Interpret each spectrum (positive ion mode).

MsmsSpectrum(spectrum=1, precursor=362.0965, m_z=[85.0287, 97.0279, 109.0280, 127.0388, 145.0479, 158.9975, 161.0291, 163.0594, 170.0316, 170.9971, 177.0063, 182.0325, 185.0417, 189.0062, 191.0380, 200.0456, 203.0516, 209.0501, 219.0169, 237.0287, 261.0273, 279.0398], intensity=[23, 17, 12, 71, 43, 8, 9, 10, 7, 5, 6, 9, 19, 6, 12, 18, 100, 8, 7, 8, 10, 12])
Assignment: By mass alone: 127.0388 C6H7O3+, 109.0280 C6H5O2+, 85.0287 C4H5O2+. Observed at 0.4 min.

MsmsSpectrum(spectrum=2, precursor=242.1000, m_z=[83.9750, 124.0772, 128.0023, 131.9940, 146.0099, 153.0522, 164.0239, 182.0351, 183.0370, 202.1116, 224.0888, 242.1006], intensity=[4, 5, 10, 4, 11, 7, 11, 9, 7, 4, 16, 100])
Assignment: The ion is C9H17NNaO5+. Another ion of the same compound would help confirm this. Observed at 0.6 min.

MsmsSpectrum(spectrum=3, precursor=472.2763, m_z=[87.0424, 89.0599, 99.0440, 107.0722, 133.0850, 137.0578, 155.0671, 175.0999, 261.1365, 455.2484], intensity=[43, 100, 29, 31, 98, 27, 79, 34, 27, 55], label=["", "C4H9O2+", "C5H7O2+", "", "C6H13O3+", "", "", "", "", "C20H39O11+ (loss of NH3)"])
Assignment: The ion is C20H42NO11+. This scan alone may not settle the call. Observed at 3.5 min.

MsmsSpectrum(spectrum=4, precursor=432.2809, m_z=[89.0601, 133.0850, 134.0877, 177.1109, 283.1768, 415.2518], intensity=[35, 100, 5, 34, 5, 16], label=["C4H9O2+", "C6H13O3+", "", "C8H17O4+", "", "C18H39O10+ (loss of NH3)"])
Assignment: Likely Nonaethylene glycol, OCCOCCOCCOCCOCCOCCOCCOCCOCCO (C18H38O10, [M+NH4]+). Likely class: Organooxygen compounds. Observed at 3.5 min.
Chance of each structure for C18H38O10 [M+NH4]+: 0.86 Nonaethylene glycol, OCCOCCOCCOCCOCCOCCOCCOCCOCCO | 0.14 none of these

MsmsSpectrum(spectrum=5, precursor=856.4398, m_z=[186.1218, 214.1117, 284.1245, 285.1302, 300.1601, 360.2158, 369.2166, 397.2090, 398.2101, 468.2828, 496.2756, 497.2308, 497.2735, 582.3286, 610.3217, 611.3177, 643.3303, 644.3288, 645.3289, 709.3871, 710.3835, 856.4400], intensity=[7, 4, 38, 10, 5, 4, 11, 47, 12, 5, 29, 8, 8, 4, 17, 6, 100, 43, 5, 8, 4, 27], label=["", "", "", "", "C18H22NO3+", "", "C22H29N2O3+", "", "", "", "", "", "", "", "C31H48NO11+", "", "", "", "", "", "", "C37H62N9O14+ (precursor)"])
Assignment: Likely formula C37H61N9O14 ([M+H]+, ion C37H62N9O14+). Likely class: Carboxylic acids and derivatives. Observed at 3.6 min.
Chance of each structure for C37H61N9O14 [M+H]+: 0.07 CCC(C)C(NC(=O)C(CCC(=O)O)NC(=O)CNC(=O)C1CCCN1C(=O)C(NC(=O)C(N)CC(N)=O)C(C)C)C(=O)NC(C(=O)NC(CCC(=O)O)C(=O)O)C(C)C (in silico) | 0.04 CC(C)CC(NC(=O)C(CCC(=O)O)NC(=O)CNC(=O)C1CCCN1C(=O)C(NC(=O)C(N)CC(N)=O)C(C)C)C(=O)NC(C(=O)NC(CCC(=O)O)C(=O)O)C(C)C (in silico) | 0.89 none of these

MsmsSpectrum(spectrum=6, precursor=587.3262, m_z=[87.0450, 89.0594, 99.0428, 111.0436, 125.0606, 129.0546, 131.0716, 133.0856, 134.0882, 137.0596, 151.0988, 155.0709, 173.0813, 175.0943, 177.1107, 195.1257, 199.0961, 243.1205, 261.1325, 287.1452, 331.1696, 587.3283], intensity=[12, 64, 11, 25, 20, 17, 8, 100, 8, 14, 8, 67, 14, 9, 30, 8, 14, 8, 15, 10, 7, 26], label=["", "C4H9O2+", "", "C6H7O2+", "", "C6H9O3+", "", "C6H13O3+", "", "C8H9O2+", "", "C8H11O3+", "C8H13O4+", "", "", "", "C10H15O4+", "", "C12H21O6+", "", "", "C26H51O14+ (precursor)"])
Assignment: Ion formula probably C26H51O14+. Another ion of the same compound would help confirm this. Observed at 3.8 min.

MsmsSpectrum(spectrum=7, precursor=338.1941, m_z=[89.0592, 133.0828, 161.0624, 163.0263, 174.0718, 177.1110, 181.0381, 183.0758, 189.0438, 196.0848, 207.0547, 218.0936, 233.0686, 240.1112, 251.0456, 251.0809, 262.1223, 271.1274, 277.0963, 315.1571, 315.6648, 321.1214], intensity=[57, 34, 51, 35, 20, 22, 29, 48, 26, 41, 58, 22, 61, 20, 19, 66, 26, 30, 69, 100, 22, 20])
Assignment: The ion is C16H29NNaO5+. Another ion of the same compound would help confirm this. Some main peaks are unassigned, so the spectrum may be mixed. Observed at 4.0 min.

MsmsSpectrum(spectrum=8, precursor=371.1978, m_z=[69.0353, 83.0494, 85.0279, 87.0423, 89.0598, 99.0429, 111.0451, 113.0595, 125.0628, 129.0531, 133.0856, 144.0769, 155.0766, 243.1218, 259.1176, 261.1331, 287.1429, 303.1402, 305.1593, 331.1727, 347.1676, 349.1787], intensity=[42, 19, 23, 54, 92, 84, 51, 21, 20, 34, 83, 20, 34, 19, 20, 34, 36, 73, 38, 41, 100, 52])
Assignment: By mass alone: 133.0856 C6H13O3+, 113.0595 C6H9O2+, 89.0598 C4H9O2+, 85.0279 C4H5O2+, 83.0494 C5H7O+. Commonly read as 133.0856 (polyethylene glycol unit), 89.0598 (polyethylene glycol unit), though other structures fit. Observed at 4.0 min.

MsmsSpectrum(spectrum=9, precursor=736.4321, m_z=[87.0440, 89.0603, 99.0439, 111.0437, 131.0678, 133.0855, 134.0890, 155.0713, 173.0779, 175.0964, 177.1127, 199.0945, 239.1453, 243.1169, 261.1322, 283.1746, 287.1490, 375.2041, 644.0062, 719.4062, 720.4106, 736.4321], intensity=[10, 32, 10, 16, 8, 100, 9, 32, 9, 9, 39, 8, 7, 7, 10, 6, 8, 7, 6, 41, 13, 20], label=["C4H7O2+", "C4H9O2+", "C5H7O2+", "C6H7O2+", "", "C6H13O3+", "", "", "", "C8H15O4+", "C8H17O4+", "", "", "C19H15+", "C12H21O6+", "C12H27O7+", "C14H23O6+", "", "", "C32H63O17+ (loss of NH3)", "", "C32H66NO17+ (precursor)"])
Assignment: Ion formula probably C32H66NO17+. Observed at 4.0 min.

MsmsSpectrum(spectrum=10, precursor=696.4374, m_z=[87.0443, 89.0594, 131.0716, 133.0854, 134.0903, 175.0928, 177.1112, 178.1175, 219.1217, 221.1382, 265.1644, 353.2169, 441.2675, 679.4133, 680.4167, 696.4374], intensity=[7, 36, 9, 100, 8, 5, 43, 6, 3, 13, 5, 3, 3, 26, 10, 19], label=["C4H7O2+", "C4H9O2+", "", "C6H13O3+", "", "", "C8H17O4+", "", "", "C10H21O5+", "C12H25O6+", "", "", "", "", "C30H66NO16+ (precursor)"])
Assignment: Likely HO-PEG15-OH, OCCOCCOCCOCCOCCOCCOCCOCCOCCOCCOCCOCCOCCOCCOCCO (C30H62O16, [M+NH4]+). Likely class: Organooxygen compounds. Observed at 4.1 min.
Chance of each structure for C30H62O16 [M+NH4]+: 0.75 HO-PEG15-OH, OCCOCCOCCOCCOCCOCCOCCOCCOCCOCCOCCOCCOCCOCCOCCO | 0.25 none of these

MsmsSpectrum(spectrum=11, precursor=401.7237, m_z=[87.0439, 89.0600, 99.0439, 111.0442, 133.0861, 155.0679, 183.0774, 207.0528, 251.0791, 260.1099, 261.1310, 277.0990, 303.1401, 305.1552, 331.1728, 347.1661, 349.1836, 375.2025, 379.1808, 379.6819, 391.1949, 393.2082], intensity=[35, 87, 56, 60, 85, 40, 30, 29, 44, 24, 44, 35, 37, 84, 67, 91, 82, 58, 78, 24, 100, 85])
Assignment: By mass alone: 133.0861 C6H13O3+, 111.0442 C6H7O2+, 99.0439 C5H7O2+, 89.0600 C4H9O2+, 87.0439 C4H7O2+. Commonly read as 133.0861 (polyethylene glycol unit), 89.0600 (polyethylene glycol unit), though other structures fit. Observed at 4.1 min.

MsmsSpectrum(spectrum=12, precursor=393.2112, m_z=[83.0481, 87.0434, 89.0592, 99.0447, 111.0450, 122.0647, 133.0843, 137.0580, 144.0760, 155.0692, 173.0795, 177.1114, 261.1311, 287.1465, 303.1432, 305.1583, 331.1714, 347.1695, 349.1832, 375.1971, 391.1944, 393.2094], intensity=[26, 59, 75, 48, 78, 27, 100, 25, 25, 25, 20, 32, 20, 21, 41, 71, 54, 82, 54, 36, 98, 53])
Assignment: Ion formula probably C16H34NaO9+. Observed at 4.1 min.

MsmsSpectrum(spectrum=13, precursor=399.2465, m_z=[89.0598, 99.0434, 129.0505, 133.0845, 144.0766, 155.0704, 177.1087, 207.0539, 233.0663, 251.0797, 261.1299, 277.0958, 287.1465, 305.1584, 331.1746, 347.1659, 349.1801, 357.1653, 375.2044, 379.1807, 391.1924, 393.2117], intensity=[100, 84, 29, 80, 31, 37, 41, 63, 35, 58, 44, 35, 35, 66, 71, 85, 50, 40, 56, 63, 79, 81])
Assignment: By mass alone: 155.0704 C8H11O3+, 144.0766 C5H10N3O2+, 89.0598 C4H9O2+. Commonly read as 89.0598 (polyethylene glycol unit), though other structures fit. Observed at 4.1 min.

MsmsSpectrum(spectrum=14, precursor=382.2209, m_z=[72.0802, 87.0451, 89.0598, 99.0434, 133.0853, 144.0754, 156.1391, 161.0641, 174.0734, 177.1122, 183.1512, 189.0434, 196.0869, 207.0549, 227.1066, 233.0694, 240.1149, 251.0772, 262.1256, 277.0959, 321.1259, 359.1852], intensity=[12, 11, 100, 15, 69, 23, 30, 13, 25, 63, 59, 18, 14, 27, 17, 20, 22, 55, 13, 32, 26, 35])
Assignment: By mass alone: 89.0598 C4H9O2+, 72.0802 C4H10N+. Commonly read as 89.0598 (polyethylene glycol unit), though other structures fit. Observed at 4.1 min.

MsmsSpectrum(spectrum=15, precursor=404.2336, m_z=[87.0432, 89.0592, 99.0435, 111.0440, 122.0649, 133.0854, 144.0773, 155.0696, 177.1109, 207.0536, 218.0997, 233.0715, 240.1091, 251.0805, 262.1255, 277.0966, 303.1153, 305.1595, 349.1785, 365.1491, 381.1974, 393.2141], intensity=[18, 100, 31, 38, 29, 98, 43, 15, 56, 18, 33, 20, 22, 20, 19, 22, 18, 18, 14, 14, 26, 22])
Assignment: By mass alone: 133.0854 C6H13O3+, 111.0440 C6H7O2+, 89.0592 C4H9O2+. Commonly read as 133.0854 (polyethylene glycol unit), 89.0592 (polyethylene glycol unit), though other structures fit. Observed at 4.2 min.

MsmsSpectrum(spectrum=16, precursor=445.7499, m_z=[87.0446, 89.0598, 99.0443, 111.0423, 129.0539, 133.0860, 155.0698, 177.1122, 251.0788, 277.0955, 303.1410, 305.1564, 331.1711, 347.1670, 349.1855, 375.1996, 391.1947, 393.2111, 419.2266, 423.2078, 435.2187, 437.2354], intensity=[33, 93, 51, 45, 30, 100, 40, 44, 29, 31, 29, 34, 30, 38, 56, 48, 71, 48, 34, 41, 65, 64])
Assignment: By mass alone: 155.0698 C8H11O3+, 133.0860 C6H13O3+, 99.0443 C5H7O2+, 89.0598 C4H9O2+, 87.0446 C4H7O2+. Commonly read as 133.0860 (polyethylene glycol unit), 89.0598 (polyethylene glycol unit), though other structures fit. Observed at 4.2 min.

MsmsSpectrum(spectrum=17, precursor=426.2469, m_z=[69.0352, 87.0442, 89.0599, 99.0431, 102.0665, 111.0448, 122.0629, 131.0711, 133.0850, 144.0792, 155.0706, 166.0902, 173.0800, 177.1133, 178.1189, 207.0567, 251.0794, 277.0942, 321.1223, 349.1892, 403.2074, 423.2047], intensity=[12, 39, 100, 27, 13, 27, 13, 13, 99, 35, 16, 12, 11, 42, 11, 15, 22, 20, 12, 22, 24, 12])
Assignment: By mass alone: 155.0706 C8H11O3+, 89.0599 C4H9O2+, 87.0442 C4H7O2+. Commonly read as 89.0599 (polyethylene glycol unit), though other structures fit. Observed at 4.2 min.

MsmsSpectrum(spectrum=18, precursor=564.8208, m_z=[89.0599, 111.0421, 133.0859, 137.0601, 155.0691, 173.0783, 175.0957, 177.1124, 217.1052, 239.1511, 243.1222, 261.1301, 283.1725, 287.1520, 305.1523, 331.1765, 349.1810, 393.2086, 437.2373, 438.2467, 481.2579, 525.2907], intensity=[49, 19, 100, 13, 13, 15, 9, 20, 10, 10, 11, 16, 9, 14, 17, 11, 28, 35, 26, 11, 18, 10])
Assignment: By mass alone: 137.0601 C8H9O2+, 133.0859 C6H13O3+, 89.0599 C4H9O2+. Commonly read as 133.0859 (polyethylene glycol unit), 89.0599 (polyethylene glycol unit), though other structures fit. Observed at 4.3 min.

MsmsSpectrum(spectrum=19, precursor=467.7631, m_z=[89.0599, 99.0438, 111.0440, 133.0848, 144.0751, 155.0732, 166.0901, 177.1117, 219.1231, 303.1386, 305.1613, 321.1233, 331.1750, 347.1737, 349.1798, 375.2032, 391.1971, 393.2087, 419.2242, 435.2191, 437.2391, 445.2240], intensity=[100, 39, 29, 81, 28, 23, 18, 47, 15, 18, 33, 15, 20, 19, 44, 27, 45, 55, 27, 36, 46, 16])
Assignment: By mass alone: 111.0440 C6H7O2+, 99.0438 C5H7O2+, 89.0599 C4H9O2+. Commonly read as 89.0599 (polyethylene glycol unit), though other structures fit. Observed at 4.3 min.

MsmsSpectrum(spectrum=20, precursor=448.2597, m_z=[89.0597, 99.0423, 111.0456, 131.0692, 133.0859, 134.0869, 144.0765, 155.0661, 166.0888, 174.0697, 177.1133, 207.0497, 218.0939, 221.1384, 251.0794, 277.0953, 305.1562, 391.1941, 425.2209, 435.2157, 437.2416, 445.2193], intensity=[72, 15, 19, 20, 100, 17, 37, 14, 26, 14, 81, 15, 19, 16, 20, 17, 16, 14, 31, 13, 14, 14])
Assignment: By mass alone: 144.0765 C5H10N3O2+, 133.0859 C6H13O3+, 89.0597 C4H9O2+. Commonly read as 133.0859 (polyethylene glycol unit), 89.0597 (polyethylene glycol unit), though other structures fit. Observed at 4.3 min.

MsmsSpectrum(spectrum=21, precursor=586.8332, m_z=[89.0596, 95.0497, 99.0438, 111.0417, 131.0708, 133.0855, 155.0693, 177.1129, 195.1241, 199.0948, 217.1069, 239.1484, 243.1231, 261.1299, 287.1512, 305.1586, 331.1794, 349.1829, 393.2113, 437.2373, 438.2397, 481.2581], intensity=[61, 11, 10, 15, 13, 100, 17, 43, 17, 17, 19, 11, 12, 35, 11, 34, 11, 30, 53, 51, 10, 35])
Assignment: By mass alone: 133.0855 C6H13O3+, 99.0438 C5H7O2+, 89.0596 C4H9O2+. Commonly read as 133.0855 (polyethylene glycol unit), 89.0596 (polyethylene glycol unit), though other structures fit. Observed at 4.3 min.

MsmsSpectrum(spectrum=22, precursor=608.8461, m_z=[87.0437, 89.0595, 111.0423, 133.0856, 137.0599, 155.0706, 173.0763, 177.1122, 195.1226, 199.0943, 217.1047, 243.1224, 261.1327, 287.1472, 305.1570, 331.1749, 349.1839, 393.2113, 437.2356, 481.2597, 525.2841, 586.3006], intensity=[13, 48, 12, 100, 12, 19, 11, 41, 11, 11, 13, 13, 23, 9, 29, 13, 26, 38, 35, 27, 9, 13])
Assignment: By mass alone: 155.0706 C8H11O3+, 137.0599 C8H9O2+, 133.0856 C6H13O3+, 89.0595 C4H9O2+, 87.0437 C4H7O2+. Commonly read as 133.0856 (polyethylene glycol unit), 89.0595 (polyethylene glycol unit), though other structures fit. Observed at 4.3 min.

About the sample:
Source given for the study: food metagenome
MS platform: maXis
This injection: method: C18 reverse phase, positive ESI, maXis Impact HD; material: food; extract: ethanol-water
Data set: GFOP - Food - Plate1-26;28
